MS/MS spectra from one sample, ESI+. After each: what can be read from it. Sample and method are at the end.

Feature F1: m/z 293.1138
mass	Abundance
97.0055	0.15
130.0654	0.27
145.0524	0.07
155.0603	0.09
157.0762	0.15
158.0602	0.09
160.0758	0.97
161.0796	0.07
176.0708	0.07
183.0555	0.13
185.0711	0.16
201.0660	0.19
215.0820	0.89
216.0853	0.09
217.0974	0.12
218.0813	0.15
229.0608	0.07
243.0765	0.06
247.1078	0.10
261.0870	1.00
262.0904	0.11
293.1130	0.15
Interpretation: Probably not a sample metabolite as such: calcium adduct ion, CaC11H22N2O3Na+. Estimated probability 0.67. Elutes at 45 s.

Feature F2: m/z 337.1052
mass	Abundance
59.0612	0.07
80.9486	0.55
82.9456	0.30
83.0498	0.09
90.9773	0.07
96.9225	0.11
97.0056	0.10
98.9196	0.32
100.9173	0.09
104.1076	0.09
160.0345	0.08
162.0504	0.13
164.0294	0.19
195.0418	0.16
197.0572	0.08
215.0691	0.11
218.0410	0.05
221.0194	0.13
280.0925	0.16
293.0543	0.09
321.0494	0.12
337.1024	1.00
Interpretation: Small ions: 104.1076 C5H14NO+, 59.0612 C2H7N2+. Often a marker: 104.1076 (choline); isomers are possible. No formula scored well. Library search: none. Elutes at 42 s.

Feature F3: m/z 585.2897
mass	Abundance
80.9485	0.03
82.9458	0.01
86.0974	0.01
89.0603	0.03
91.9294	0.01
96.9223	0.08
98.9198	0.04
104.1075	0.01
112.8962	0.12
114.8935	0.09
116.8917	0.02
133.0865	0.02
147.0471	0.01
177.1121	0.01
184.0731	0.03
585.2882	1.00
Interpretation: Small ions: 104.1075 C5H14NO+, 89.0603 C4H9O2+, 86.0974 C5H12N+. Often a marker: 89.0603 (polyethylene glycol unit); isomers are possible. No formula scored well. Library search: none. Elutes at 43 s.

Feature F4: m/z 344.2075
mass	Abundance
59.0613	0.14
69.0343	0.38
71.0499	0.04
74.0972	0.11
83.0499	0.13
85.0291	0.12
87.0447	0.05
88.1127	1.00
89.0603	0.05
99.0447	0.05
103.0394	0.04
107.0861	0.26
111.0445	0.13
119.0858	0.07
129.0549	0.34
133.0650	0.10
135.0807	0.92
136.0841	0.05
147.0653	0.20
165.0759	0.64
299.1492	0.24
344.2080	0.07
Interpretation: Ion formula probably C17H30NO6+. This spectrum alone may not be enough to confirm it. Estimated probability 0.55. Elutes at 46 s.
Peaks:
- 69.0343 C4H5O+
- 74.0972 C4H12N+
- 83.0499 C5H7O+
- 85.0291 C4H5O2+
- 87.0447 C4H7O2+
- 88.1127 C5H14N+
- 89.0603 C4H9O2+
- 99.0447 C5H7O2+
- 103.0394 C4H7O3+
- 107.0861 C8H11+
- 111.0445 C6H7O2+
- 119.0858 C9H11+
- 129.0549 C6H9O3+
- 133.0650 C9H9O+
- 135.0807 C9H11O+
- 147.0653 C6H11O4+ loss of C11H19NO2
- 165.0759 C6H13O5+ loss of C11H17NO
- 299.1492 C15H23O6+ loss of C2H7N
- 344.2080 C17H30NO6+ precursor

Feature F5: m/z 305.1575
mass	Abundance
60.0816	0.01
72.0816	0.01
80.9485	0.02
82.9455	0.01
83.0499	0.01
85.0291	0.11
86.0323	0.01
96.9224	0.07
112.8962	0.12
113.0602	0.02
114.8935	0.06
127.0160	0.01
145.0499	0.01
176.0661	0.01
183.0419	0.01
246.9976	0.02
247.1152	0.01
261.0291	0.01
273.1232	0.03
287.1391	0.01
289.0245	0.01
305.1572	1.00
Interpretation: Small ions: 85.0291 C4H5O2+, 72.0816 C4H10N+, 60.0816 C3H10N+. Often a marker: 85.0291 (the acylcarnitine marker); isomers are possible. No formula scored well. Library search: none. Elutes at 42 s.

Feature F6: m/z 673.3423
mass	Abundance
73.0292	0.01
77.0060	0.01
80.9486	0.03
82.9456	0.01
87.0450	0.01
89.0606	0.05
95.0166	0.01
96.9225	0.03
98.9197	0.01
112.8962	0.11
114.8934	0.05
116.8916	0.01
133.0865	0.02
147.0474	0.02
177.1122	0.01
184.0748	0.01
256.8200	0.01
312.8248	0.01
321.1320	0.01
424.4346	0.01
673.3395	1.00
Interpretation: The ion is C28H58KO15+. This ion alone may not settle the call. Elutes at 43 s.

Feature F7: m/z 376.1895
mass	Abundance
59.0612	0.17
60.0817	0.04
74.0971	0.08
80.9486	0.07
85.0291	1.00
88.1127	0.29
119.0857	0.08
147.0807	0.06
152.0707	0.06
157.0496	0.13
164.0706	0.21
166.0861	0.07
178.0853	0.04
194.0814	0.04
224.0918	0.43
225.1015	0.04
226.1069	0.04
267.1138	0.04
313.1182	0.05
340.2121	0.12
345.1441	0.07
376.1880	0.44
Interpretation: Small ions: 119.0857 C9H11+, 88.1127 C5H14N+, 85.0291 C4H5O2+, 74.0971 C4H12N+, 59.0612 C2H7N2+. Often a marker: 85.0291 (the acylcarnitine marker); isomers are possible. No formula scored well. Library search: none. Elutes at 45 s.

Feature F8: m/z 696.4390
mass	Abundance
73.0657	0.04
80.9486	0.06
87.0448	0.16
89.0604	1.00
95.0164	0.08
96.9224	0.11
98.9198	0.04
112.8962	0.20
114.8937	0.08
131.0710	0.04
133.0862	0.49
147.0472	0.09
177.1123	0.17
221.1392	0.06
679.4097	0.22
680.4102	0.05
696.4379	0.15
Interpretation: [M+NH4]+ of C30H62O16, probably HO-PEG15-OH, OCCOCCOCCOCCOCCOCCOCCOCCOCCOCCOCCOCCOCCOCCOCCO. Estimated probability 0.85. Elutes at 43 s.
Peaks:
- 87.0448 C4H7O2+
- 89.0604 C4H9O2+
- 133.0862 C6H13O3+
- 177.1123 C8H17O4+
- 221.1392 C10H21O5+
- 679.4097 C30H63O16+ loss of NH3
- 696.4379 C30H66NO16+ precursor
Candidates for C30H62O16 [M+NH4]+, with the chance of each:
- 0.85 HO-PEG15-OH, OCCOCCOCCOCCOCCOCCOCCOCCOCCOCCOCCOCCOCCOCCOCCO
- 0.15 other

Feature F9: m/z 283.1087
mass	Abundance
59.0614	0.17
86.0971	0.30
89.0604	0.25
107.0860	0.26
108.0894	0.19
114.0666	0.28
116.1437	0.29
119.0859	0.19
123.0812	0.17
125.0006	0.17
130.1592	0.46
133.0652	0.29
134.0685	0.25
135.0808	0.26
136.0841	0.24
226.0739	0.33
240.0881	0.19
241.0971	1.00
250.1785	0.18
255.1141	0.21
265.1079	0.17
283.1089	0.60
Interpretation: Ion formula probably C16H15N2O3+. This spectrum alone may not be enough to confirm it. Estimated probability 0.58. Elutes at 47 s.
Peaks:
- 59.0614 C2H7N2+
- 107.0860 C8H11+ loss of C8H4N2O3
- 119.0859 C9H11+ loss of C7H4N2O3
- 123.0812 C8H11O+ loss of C8H4N2O2
- 133.0652 C9H9O+ loss of C7H6N2O2
- 135.0808 C9H11O+ loss of C7H4N2O2
- 226.0739 C13H10N2O2+•
- 241.0971 C14H13N2O2+ loss of C2H2O
- 255.1141 C15H15N2O2+ loss of CO
- 283.1089 C16H15N2O3+ precursor

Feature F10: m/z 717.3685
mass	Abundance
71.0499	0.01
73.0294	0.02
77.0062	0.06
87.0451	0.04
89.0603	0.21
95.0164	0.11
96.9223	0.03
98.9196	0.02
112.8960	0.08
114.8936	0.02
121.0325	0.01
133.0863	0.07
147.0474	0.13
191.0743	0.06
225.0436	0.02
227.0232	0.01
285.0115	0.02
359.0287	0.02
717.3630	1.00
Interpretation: Small ions: 89.0603 C4H9O2+, 87.0451 C4H7O2+, 73.0294 C3H5O2+. Often a marker: 89.0603 (polyethylene glycol unit); isomers are possible. No formula scored well. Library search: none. Elutes at 44 s.

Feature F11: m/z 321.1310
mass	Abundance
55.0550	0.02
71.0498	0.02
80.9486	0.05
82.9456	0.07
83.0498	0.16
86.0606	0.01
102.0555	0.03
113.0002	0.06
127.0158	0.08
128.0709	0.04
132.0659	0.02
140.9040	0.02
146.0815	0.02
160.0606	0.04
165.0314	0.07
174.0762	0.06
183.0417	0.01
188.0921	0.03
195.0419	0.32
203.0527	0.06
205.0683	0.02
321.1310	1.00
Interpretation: Small ions: 146.0815 C6H12NO3+, 132.0659 C5H10NO3+, 102.0555 C4H8NO2+, 55.0550 C4H7+. No formula scored well. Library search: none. Elutes at 39 s.

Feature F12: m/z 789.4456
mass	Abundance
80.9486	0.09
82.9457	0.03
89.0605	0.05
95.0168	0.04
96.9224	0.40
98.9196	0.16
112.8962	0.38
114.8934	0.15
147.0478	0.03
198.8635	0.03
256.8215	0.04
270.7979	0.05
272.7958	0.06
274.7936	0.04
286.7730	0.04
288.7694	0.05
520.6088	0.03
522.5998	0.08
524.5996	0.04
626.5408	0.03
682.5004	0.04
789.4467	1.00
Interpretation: Ion formula probably C34H70NaO18+. This ion alone may not settle the call. Some main peaks are unassigned, so the spectrum may be mixed. Elutes at 43 s.

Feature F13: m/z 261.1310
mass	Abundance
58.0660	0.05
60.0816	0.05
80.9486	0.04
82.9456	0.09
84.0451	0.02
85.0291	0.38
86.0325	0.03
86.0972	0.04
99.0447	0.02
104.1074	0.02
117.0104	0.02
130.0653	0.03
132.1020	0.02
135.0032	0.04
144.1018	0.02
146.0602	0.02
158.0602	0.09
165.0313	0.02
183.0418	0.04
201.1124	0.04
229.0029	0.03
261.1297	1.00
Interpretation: Small ions: 86.0972 C5H12N+, 60.0816 C3H10N+, 58.0660 C3H8N+. No formula scored well. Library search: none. Elutes at 44 s.

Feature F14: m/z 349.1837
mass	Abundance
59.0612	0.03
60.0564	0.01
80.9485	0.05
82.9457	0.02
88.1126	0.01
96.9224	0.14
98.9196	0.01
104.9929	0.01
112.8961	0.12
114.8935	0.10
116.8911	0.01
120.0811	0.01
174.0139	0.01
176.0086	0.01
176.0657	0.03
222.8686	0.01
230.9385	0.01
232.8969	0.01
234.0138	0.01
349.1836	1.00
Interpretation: Small ions: 120.0811 C8H10N+, 88.1126 C5H14N+, 59.0612 C2H7N2+. No formula scored well. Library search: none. Elutes at 41 s.

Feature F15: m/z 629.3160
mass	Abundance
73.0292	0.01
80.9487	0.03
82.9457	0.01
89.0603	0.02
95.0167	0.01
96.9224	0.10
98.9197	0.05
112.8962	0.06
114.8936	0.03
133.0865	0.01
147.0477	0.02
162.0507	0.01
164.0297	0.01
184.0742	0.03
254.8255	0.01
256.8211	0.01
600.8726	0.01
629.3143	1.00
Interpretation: The ion is C26H54KO14+. This ion alone may not settle the call. Elutes at 43 s.

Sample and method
Species: Homo sapiens
Sample: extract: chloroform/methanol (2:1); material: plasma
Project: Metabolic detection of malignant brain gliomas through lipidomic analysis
Tags: Malignant brain gliomas, Lipidomics
Accession: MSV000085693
